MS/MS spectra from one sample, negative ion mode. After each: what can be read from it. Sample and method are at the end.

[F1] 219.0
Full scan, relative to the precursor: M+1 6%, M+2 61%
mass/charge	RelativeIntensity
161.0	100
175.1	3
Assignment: Tentative composition C8H5Cl2O3-. A better scan would help confirm this. tR 47.7 min. CE 35.

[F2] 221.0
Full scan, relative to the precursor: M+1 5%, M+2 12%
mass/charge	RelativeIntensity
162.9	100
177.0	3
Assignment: Ion formula C8H5Cl2O3-; adduct and structure open. The selected precursor is its M+2 isotope peak. tR 47.7 min. CE 35.

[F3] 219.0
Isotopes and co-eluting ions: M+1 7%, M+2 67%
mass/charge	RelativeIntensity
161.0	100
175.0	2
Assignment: Tentative composition C8H5Cl2O3-. tR 47.7 min. CE 35.

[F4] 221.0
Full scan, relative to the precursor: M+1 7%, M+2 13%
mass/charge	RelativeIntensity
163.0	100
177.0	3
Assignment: Tentatively 2,4-Dichlorophenoxyacetic acid, O=C(O)COc1ccc(Cl)cc1Cl or a related isomer (C8H6Cl2O3, [M-H]-). The selected precursor is its M+2 isotope peak. Confidence 0.60. tR 47.7 min. CE 35.

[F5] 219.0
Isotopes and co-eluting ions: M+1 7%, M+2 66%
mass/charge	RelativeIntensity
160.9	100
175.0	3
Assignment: Ion formula C8H5Cl2O3-; adduct and structure open. A better scan would help confirm this. tR 47.8 min. CE 35.

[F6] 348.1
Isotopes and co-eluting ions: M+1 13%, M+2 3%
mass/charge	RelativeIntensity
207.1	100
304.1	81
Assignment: Tentative composition C16H18N3O4S-. A better scan would help confirm this. tR 47.8 min. CE 35.

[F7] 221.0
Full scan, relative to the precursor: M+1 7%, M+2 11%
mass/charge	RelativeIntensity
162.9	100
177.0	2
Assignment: Tentative composition C8H5Cl2O3-. The selected precursor is its M+2 isotope peak. tR 47.8 min. CE 35.

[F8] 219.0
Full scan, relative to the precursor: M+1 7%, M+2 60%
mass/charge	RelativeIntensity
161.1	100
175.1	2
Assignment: Ion formula C8H5Cl2O3-; adduct and structure open. A better scan would help confirm this. tR 47.8 min. CE 35.

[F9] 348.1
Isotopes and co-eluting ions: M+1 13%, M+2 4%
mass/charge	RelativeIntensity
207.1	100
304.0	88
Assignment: Tentative composition C16H18N3O4S-. A better scan would help confirm this. tR 47.8 min. CE 35.

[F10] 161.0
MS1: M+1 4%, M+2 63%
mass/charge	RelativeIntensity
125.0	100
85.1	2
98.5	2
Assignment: Tentative composition C6H3Cl2O-. Possibly formed in the source. tR 47.8 min. CE 35.

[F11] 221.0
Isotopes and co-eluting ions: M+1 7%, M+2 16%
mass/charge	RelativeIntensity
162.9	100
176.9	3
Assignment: Ion formula C8H5Cl2O3-; adduct and structure open. The selected precursor is its M+2 isotope peak. tR 47.8 min. CE 35.

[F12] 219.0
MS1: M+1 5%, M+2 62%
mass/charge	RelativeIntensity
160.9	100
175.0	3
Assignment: Ion formula C8H5Cl2O3-; adduct and structure open. A better scan would help confirm this. tR 47.8 min. CE 35.

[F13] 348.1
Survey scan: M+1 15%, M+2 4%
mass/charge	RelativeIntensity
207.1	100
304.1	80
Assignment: Tentative composition C16H18N3O4S-. A better scan would help confirm this. tR 47.8 min. CE 35.

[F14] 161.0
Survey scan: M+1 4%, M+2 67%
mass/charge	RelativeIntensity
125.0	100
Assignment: Ion formula C6H3Cl2O-; adduct and structure open. Possibly formed in the source. tR 47.8 min. CE 35.

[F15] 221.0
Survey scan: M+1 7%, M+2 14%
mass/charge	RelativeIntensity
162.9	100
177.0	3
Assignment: Ion formula C8H5Cl2O3-; adduct and structure open. The selected precursor is its M+2 isotope peak. tR 47.8 min. CE 35.

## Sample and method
Listed for the study as a whole: Jatropha curcas, blank sample
Mass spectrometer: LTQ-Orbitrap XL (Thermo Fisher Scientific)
Run details: dev stage: stage 1 (female flower-buds); isolate: KDRI2022_SE15_JC0001; tissue: fruit; organism: Jatropha curcas
Project: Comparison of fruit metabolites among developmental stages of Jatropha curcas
